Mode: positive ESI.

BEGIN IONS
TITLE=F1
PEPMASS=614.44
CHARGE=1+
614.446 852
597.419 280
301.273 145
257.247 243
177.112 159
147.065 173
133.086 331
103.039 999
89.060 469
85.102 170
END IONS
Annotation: Fragments with one fitting formula: 133.086 C6H13O3+, 103.039 C4H7O3+, 89.060 C4H9O2+, 85.102 C6H13+. Possible markers: 133.086 (polyethylene glycol unit), 89.060 (polyethylene glycol unit). Elutes at 7.3 min.

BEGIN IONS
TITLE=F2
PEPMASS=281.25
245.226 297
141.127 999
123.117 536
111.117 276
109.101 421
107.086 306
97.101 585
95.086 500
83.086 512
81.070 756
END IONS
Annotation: Possibly a dimer of the ion at 141.127. Fragments with one fitting formula: 81.070 C6H9+. Elutes at 7.3 min.

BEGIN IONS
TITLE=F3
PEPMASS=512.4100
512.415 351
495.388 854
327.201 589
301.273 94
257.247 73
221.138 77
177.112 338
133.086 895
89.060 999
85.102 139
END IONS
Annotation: Fragments with one fitting formula: 133.086 C6H13O3+, 89.060 C4H9O2+, 85.102 C6H13+. Possible markers: 133.086 (polyethylene glycol unit), 89.060 (polyethylene glycol unit). Elutes at 7.3 min.

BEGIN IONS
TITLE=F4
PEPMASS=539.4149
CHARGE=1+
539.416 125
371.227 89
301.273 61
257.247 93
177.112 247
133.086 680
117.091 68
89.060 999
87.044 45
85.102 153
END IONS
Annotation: Fragments with one fitting formula: 133.086 C6H13O3+, 117.091 C6H13O2+, 89.060 C4H9O2+, 85.102 C6H13+. Possible markers: 133.086 (polyethylene glycol unit), 89.060 (polyethylene glycol unit). Elutes at 7.4 min.

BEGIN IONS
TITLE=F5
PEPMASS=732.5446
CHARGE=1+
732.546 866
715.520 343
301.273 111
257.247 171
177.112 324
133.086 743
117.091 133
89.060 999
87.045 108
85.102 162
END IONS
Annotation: Fragments with one fitting formula: 133.086 C6H13O3+, 117.091 C6H13O2+, 89.060 C4H9O2+, 87.045 C4H7O2+, 85.102 C6H13+. Possible markers: 133.086 (polyethylene glycol unit), 89.060 (polyethylene glycol unit). Elutes at 7.4 min.

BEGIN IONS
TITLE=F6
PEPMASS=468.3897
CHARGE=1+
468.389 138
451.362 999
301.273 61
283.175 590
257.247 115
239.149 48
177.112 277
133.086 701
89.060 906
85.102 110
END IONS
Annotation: Fragments with one fitting formula: 133.086 C6H13O3+, 89.060 C4H9O2+, 85.102 C6H13+. Possible markers: 133.086 (polyethylene glycol unit), 89.060 (polyethylene glycol unit). Elutes at 7.4 min.

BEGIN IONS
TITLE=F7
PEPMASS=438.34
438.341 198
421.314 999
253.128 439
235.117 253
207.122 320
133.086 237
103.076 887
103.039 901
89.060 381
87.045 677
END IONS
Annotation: Fragments with one fitting formula: 103.076 C5H11O2+, 103.039 C4H7O3+, 89.060 C4H9O2+, 87.045 C4H7O2+. Possible markers: 89.060 (polyethylene glycol unit). Elutes at 7.4 min.

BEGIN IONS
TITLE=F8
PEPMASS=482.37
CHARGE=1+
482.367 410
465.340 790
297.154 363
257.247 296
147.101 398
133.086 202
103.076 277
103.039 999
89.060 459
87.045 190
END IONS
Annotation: Fragments with one fitting formula: 133.086 C6H13O3+, 103.076 C5H11O2+, 103.039 C4H7O3+, 89.060 C4H9O2+, 87.045 C4H7O2+. Possible markers: 133.086 (polyethylene glycol unit), 89.060 (polyethylene glycol unit). Elutes at 7.4 min.

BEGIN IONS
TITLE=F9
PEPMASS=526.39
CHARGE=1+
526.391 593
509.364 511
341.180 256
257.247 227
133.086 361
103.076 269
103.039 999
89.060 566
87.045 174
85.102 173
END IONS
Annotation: Fragments with one fitting formula: 133.086 C6H13O3+, 103.076 C5H11O2+, 103.039 C4H7O3+, 89.060 C4H9O2+, 87.045 C4H7O2+, 85.102 C6H13+. Possible markers: 133.086 (polyethylene glycol unit), 89.060 (polyethylene glycol unit). Elutes at 7.4 min.

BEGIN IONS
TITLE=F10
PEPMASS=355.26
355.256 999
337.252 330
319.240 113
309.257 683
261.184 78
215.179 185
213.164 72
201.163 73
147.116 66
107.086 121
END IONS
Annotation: Fragments with one fitting formula: 147.116 C11H15+, 107.086 C8H11+. Elutes at 7.4 min.

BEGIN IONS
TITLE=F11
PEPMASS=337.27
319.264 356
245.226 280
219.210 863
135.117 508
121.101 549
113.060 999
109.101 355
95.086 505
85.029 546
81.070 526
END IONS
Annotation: Fragments with one fitting formula: 135.117 C10H15+, 121.101 C9H13+, 113.060 C6H9O2+, 109.101 C8H13+, 95.086 C7H11+, 85.029 C4H5O2+, 81.070 C6H9+. Elutes at 7.4 min.

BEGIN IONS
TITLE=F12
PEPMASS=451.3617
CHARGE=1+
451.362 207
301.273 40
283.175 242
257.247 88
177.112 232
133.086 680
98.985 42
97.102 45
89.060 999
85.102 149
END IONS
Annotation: Fragments with one fitting formula: 133.086 C6H13O3+, 89.060 C4H9O2+, 85.102 C6H13+. Possible markers: 133.086 (polyethylene glycol unit), 89.060 (polyethylene glycol unit). Elutes at 7.4 min.

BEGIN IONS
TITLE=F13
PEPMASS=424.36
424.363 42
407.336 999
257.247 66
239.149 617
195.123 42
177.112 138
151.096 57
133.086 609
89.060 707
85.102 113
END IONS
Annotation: Fragments with one fitting formula: 133.086 C6H13O3+, 89.060 C4H9O2+, 85.102 C6H13+. Possible markers: 133.086 (polyethylene glycol unit), 89.060 (polyethylene glycol unit). Elutes at 7.4 min.

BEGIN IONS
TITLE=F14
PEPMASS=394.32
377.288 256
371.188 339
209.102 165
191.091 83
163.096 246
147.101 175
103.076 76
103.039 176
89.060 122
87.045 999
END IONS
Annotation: Fragments with one fitting formula: 147.101 C7H15O3+, 103.076 C5H11O2+, 103.039 C4H7O3+, 89.060 C4H9O2+, 87.045 C4H7O2+. Elutes at 7.4 min.

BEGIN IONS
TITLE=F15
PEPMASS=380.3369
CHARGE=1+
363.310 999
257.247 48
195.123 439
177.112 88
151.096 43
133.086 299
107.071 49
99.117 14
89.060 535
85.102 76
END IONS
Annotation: Fragments with one fitting formula: 133.086 C6H13O3+, 89.060 C4H9O2+, 85.102 C6H13+. Possible markers: 133.086 (polyethylene glycol unit), 89.060 (polyethylene glycol unit). Elutes at 7.4 min.

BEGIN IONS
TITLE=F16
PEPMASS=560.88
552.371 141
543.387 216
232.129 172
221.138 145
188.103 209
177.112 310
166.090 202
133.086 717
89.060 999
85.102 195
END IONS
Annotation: Fragments with one fitting formula: 133.086 C6H13O3+, 89.060 C4H9O2+, 85.102 C6H13+. Possible markers: 133.086 (polyethylene glycol unit), 89.060 (polyethylene glycol unit). Elutes at 7.4 min.

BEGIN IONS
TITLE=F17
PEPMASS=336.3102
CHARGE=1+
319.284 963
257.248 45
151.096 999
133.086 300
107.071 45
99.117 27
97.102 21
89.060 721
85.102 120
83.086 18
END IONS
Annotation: Fragments with one fitting formula: 133.086 C6H13O3+, 89.060 C4H9O2+, 85.102 C6H13+. Possible markers: 133.086 (polyethylene glycol unit), 89.060 (polyethylene glycol unit). Elutes at 7.5 min.

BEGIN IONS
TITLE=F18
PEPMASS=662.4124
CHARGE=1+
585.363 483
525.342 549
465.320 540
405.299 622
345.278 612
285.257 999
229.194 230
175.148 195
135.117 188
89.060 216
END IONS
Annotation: Fragments with one fitting formula: 135.117 C10H15+, 89.060 C4H9O2+. Possible markers: 89.060 (polyethylene glycol unit). Elutes at 7.5 min.

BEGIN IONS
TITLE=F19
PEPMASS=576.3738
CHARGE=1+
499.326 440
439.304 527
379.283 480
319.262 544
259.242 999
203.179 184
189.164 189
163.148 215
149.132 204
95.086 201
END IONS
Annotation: Fragments with one fitting formula: 163.148 C12H19+, 149.132 C11H17+, 95.086 C7H11+. Elutes at 7.5 min.

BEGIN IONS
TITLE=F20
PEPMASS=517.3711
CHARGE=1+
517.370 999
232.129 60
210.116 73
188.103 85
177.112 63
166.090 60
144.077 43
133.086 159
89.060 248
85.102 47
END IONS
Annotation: Fragments with one fitting formula: 144.077 C5H10N3O2+, 133.086 C6H13O3+, 89.060 C4H9O2+, 85.102 C6H13+. Possible markers: 133.086 (polyethylene glycol unit), 89.060 (polyethylene glycol unit). Elutes at 7.5 min.

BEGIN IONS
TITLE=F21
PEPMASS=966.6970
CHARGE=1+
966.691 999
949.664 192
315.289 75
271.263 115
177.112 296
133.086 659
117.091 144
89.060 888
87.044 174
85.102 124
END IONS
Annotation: Fragments with one fitting formula: 133.086 C6H13O3+, 117.091 C6H13O2+, 89.060 C4H9O2+, 87.044 C4H7O2+, 85.102 C6H13+. Possible markers: 133.086 (polyethylene glycol unit), 89.060 (polyethylene glycol unit). Elutes at 7.5 min.

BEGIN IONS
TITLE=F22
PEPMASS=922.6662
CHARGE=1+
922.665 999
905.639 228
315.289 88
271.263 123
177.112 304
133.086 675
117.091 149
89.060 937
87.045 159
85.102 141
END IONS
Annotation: Fragments with one fitting formula: 133.086 C6H13O3+, 117.091 C6H13O2+, 89.060 C4H9O2+, 87.045 C4H7O2+, 85.102 C6H13+. Possible markers: 133.086 (polyethylene glycol unit), 89.060 (polyethylene glycol unit). Elutes at 7.5 min.

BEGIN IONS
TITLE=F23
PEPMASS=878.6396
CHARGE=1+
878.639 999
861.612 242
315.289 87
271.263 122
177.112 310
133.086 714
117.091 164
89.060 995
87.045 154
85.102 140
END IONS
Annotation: Fragments with one fitting formula: 133.086 C6H13O3+, 117.091 C6H13O2+, 89.060 C4H9O2+, 87.045 C4H7O2+, 85.102 C6H13+. Possible markers: 133.086 (polyethylene glycol unit), 89.060 (polyethylene glycol unit). Elutes at 7.5 min.

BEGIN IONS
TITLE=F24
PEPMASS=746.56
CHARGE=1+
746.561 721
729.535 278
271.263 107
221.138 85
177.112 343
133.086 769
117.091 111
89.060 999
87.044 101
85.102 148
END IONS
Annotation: Fragments with one fitting formula: 133.086 C6H13O3+, 117.091 C6H13O2+, 89.060 C4H9O2+, 87.044 C4H7O2+, 85.102 C6H13+. Possible markers: 133.086 (polyethylene glycol unit), 89.060 (polyethylene glycol unit). Elutes at 7.6 min.

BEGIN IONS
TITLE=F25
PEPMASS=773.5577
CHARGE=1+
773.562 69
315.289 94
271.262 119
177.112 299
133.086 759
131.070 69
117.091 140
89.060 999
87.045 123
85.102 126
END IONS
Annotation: Fragments with one fitting formula: 133.086 C6H13O3+, 131.070 C6H11O3+, 117.091 C6H13O2+, 89.060 C4H9O2+, 87.045 C4H7O2+, 85.102 C6H13+. Possible markers: 133.086 (polyethylene glycol unit), 89.060 (polyethylene glycol unit). Elutes at 7.6 min.

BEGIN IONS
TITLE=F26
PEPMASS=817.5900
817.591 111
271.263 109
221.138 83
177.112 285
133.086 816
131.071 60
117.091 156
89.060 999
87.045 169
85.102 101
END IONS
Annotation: Fragments with one fitting formula: 133.086 C6H13O3+, 131.071 C6H11O3+, 117.091 C6H13O2+, 89.060 C4H9O2+, 87.045 C4H7O2+, 85.102 C6H13+. Possible markers: 133.086 (polyethylene glycol unit), 89.060 (polyethylene glycol unit). Elutes at 7.6 min.

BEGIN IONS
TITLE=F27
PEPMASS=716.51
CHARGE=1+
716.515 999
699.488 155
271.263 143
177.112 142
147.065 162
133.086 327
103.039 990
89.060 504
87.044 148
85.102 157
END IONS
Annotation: Fragments with one fitting formula: 133.086 C6H13O3+, 103.039 C4H7O3+, 89.060 C4H9O2+, 87.044 C4H7O2+, 85.102 C6H13+. Possible markers: 133.086 (polyethylene glycol unit), 89.060 (polyethylene glycol unit). Elutes at 7.6 min.

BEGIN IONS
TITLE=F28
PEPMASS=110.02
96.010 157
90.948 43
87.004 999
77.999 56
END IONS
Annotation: Probably not a sample metabolite as such: magnesium adduct ion, MgC2H4N3O+. (p = 0.92). Elutes at 7.6 min.

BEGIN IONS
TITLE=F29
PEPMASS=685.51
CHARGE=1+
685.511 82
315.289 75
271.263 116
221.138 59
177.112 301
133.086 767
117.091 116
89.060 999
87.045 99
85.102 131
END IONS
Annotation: Fragments with one fitting formula: 133.086 C6H13O3+, 117.091 C6H13O2+, 89.060 C4H9O2+, 87.045 C4H7O2+, 85.102 C6H13+. Possible markers: 133.086 (polyethylene glycol unit), 89.060 (polyethylene glycol unit). Elutes at 7.6 min.

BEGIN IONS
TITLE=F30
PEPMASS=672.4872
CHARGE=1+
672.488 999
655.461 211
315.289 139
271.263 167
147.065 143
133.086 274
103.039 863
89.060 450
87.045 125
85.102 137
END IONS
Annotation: Fragments with one fitting formula: 133.086 C6H13O3+, 103.039 C4H7O3+, 89.060 C4H9O2+, 87.045 C4H7O2+, 85.102 C6H13+. Possible markers: 133.086 (polyethylene glycol unit), 89.060 (polyethylene glycol unit). Elutes at 7.6 min.

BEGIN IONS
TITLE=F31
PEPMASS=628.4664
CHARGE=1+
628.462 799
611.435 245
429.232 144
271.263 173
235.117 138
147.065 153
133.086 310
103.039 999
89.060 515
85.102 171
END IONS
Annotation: Fragments with one fitting formula: 133.086 C6H13O3+, 103.039 C4H7O3+, 89.060 C4H9O2+, 85.102 C6H13+. Possible markers: 133.086 (polyethylene glycol unit), 89.060 (polyethylene glycol unit). Elutes at 7.6 min.

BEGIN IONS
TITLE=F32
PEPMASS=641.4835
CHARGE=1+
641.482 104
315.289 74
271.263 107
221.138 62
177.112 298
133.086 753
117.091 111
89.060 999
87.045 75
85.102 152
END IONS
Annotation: Fragments with one fitting formula: 133.086 C6H13O3+, 117.091 C6H13O2+, 89.060 C4H9O2+, 87.045 C4H7O2+, 85.102 C6H13+. Possible markers: 133.086 (polyethylene glycol unit), 89.060 (polyethylene glycol unit). Elutes at 7.7 min.

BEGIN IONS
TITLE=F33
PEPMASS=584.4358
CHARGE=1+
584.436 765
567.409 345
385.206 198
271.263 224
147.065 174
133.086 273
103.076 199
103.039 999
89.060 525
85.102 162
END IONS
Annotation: Fragments with one fitting formula: 133.086 C6H13O3+, 103.076 C5H11O2+, 103.039 C4H7O3+, 89.060 C4H9O2+, 85.102 C6H13+. Possible markers: 133.086 (polyethylene glycol unit), 89.060 (polyethylene glycol unit). Elutes at 7.7 min.

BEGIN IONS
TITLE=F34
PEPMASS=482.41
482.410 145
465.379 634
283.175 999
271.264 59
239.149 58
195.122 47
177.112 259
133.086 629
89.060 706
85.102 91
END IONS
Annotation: Fragments with one fitting formula: 133.086 C6H13O3+, 89.060 C4H9O2+, 85.102 C6H13+. Possible markers: 133.086 (polyethylene glycol unit), 89.060 (polyethylene glycol unit). Elutes at 7.7 min.

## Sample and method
Organism: Homo sapiens
Instrument: Q Exactive
Material: feces
Method: Q Exactive
Title: AMG SeedGrant
